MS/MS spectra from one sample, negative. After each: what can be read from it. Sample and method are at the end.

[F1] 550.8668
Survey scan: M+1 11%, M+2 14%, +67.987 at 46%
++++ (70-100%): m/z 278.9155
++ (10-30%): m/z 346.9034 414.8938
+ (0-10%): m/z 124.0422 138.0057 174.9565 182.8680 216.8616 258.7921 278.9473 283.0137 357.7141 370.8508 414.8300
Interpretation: Reads as inorganic or metal-containing ion. tR 14 s. Energy setting: 25.

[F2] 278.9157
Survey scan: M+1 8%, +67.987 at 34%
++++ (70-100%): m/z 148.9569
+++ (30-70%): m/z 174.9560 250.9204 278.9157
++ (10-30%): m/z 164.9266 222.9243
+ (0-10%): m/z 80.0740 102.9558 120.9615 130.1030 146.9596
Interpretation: Reads as inorganic or metal-containing ion. tR 14 s. Energy setting: 25.

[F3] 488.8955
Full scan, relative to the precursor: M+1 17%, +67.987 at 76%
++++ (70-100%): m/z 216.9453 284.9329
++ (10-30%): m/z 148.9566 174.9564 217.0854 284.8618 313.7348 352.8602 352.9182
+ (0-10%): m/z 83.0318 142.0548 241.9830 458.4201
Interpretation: Reads as inorganic or metal-containing ion. tR 19 s. Energy setting: 25.

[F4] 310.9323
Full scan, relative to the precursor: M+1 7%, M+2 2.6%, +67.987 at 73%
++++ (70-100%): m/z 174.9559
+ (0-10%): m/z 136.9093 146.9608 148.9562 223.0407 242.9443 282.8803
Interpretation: Reads as inorganic or metal-containing ion. tR 15 s. Energy setting: 25.

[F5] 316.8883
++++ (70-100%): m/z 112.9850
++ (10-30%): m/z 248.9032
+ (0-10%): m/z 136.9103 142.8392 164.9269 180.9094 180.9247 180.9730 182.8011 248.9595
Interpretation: Reads as inorganic or metal-containing ion. The spectrum may be mixed. tR 23 s. Energy setting: 25.

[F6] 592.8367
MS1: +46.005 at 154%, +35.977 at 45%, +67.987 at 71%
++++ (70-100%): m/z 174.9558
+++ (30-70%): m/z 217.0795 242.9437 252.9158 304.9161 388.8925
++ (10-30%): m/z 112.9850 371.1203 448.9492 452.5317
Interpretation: Reads as inorganic or metal-containing ion. tR 19 s. Energy setting: 25.

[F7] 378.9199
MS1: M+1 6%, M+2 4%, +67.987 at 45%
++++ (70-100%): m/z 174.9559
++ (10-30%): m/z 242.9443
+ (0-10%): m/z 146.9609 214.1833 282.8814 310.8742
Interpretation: Reads as inorganic or metal-containing ion. tR 16 s. Energy setting: 25.

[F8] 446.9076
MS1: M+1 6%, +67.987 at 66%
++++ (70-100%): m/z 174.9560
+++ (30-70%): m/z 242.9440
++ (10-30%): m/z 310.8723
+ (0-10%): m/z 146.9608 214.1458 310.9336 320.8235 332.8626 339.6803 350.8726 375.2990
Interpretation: Reads as inorganic or metal-containing ion. tR 18 s. Energy setting: 25.

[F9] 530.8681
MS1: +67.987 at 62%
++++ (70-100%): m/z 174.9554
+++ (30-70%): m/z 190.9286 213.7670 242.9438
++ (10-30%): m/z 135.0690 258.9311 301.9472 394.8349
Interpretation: Reads as inorganic or metal-containing ion. tR 19 s. Energy setting: 25.

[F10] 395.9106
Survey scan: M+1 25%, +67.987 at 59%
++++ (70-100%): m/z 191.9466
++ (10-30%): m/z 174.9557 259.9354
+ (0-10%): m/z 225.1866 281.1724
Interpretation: Reads as inorganic or metal-containing ion. A better scan would help confirm this. tR 21 s. Energy setting: 25.

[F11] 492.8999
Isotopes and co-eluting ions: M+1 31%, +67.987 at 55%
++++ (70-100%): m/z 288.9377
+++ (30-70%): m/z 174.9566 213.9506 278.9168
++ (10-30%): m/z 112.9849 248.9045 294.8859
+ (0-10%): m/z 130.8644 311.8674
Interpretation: Reads as inorganic or metal-containing ion. tR 18 s. Energy setting: 25.

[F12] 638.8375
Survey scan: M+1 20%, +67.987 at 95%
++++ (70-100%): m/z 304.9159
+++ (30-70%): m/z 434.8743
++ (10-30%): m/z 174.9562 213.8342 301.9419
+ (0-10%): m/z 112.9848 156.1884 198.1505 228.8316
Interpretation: Reads as inorganic or metal-containing ion. tR 17 s. Energy setting: 25.

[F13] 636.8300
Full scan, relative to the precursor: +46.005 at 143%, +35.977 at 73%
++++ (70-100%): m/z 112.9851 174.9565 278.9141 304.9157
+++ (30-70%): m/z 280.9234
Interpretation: Reads as inorganic or metal-containing ion. tR 15 s. Energy setting: 25.

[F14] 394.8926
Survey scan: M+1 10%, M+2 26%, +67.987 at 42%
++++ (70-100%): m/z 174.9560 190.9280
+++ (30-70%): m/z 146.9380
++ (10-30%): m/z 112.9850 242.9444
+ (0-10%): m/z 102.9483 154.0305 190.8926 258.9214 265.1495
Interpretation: Reads as inorganic or metal-containing ion. tR 13 s. Energy setting: 25.

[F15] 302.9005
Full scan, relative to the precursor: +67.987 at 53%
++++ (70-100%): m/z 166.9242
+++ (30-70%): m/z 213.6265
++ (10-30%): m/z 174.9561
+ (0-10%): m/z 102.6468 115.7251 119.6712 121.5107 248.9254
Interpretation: Reads as inorganic or metal-containing ion. tR 20 s. Energy setting: 25.

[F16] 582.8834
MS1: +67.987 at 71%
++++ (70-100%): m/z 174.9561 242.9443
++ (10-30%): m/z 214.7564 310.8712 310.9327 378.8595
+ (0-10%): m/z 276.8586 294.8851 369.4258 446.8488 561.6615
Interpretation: Reads as inorganic or metal-containing ion. tR 21 s. Energy setting: 25.

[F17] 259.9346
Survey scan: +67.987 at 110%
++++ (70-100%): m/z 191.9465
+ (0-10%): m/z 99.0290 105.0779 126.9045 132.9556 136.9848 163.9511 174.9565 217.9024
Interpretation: Reads as inorganic or metal-containing ion. A better scan would help confirm this. tR 16 s. Energy setting: 25.

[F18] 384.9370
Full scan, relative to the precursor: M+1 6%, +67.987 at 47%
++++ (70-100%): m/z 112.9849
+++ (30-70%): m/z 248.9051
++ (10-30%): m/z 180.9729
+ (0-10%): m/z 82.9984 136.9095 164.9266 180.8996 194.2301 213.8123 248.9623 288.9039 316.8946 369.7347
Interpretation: Reads as inorganic or metal-containing ion. tR 19 s. Energy setting: 25.

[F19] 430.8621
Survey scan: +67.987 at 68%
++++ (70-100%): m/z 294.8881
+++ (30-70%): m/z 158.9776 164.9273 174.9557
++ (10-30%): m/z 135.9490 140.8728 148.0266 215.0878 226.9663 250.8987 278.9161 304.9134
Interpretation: Reads as inorganic or metal-containing ion. tR 23 s. Energy setting: 25.

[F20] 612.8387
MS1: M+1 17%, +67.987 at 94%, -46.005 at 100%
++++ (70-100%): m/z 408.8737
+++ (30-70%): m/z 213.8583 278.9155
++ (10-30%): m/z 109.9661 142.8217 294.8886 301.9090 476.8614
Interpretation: Reads as inorganic or metal-containing ion. tR 16 s. Energy setting: 25.

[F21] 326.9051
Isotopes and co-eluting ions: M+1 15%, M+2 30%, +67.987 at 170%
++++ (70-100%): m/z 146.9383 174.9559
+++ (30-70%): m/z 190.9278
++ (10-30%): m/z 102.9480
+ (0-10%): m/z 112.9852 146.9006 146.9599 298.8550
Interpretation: Reads as inorganic or metal-containing ion. tR 18 s. Energy setting: 25.

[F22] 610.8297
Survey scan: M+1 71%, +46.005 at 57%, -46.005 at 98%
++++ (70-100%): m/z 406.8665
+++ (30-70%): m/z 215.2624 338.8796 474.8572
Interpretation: Reads as inorganic or metal-containing ion. tR 20 s. Energy setting: 25.

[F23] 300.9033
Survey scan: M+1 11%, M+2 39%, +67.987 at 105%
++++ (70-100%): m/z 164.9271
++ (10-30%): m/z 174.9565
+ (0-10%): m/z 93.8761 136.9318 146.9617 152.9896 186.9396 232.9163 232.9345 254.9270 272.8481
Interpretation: Reads as inorganic or metal-containing ion. tR 22 s. Energy setting: 25.

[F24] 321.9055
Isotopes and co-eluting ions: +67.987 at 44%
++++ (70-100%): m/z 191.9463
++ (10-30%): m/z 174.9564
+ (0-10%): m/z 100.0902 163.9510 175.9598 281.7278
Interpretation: Reads as inorganic or metal-containing ion. tR 15 s. Energy setting: 25.

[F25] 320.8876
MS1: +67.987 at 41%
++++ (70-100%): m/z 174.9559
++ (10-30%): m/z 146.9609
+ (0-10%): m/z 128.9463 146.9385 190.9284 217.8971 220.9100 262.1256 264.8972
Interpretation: Reads as inorganic or metal-containing ion. tR 15 s. Energy setting: 25.

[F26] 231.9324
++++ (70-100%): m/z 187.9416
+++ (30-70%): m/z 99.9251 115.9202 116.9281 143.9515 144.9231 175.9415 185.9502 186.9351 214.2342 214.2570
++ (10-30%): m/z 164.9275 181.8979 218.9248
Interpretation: Reads as inorganic or metal-containing ion. tR 18 s. Energy setting: 25.

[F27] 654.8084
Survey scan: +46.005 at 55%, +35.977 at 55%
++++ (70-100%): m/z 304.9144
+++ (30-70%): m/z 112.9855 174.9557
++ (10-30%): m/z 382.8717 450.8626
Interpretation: Reads as inorganic or metal-containing ion. tR 17 s. Energy setting: 25.

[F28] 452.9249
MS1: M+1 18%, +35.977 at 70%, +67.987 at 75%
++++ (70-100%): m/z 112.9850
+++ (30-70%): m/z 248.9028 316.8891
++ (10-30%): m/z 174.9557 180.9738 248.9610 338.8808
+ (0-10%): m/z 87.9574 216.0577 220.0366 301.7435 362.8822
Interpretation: Reads as inorganic or metal-containing ion. tR 20 s. Energy setting: 25.

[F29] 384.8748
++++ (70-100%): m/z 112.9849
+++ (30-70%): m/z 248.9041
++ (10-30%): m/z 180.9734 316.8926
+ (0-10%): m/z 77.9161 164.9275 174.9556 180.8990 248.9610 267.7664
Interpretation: Reads as inorganic or metal-containing ion. The spectrum may be mixed. tR 20 s. Energy setting: 25.

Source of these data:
Organism: Homo sapiens
Acquired on: ABI Sciex 6600 TripleTOF
Sample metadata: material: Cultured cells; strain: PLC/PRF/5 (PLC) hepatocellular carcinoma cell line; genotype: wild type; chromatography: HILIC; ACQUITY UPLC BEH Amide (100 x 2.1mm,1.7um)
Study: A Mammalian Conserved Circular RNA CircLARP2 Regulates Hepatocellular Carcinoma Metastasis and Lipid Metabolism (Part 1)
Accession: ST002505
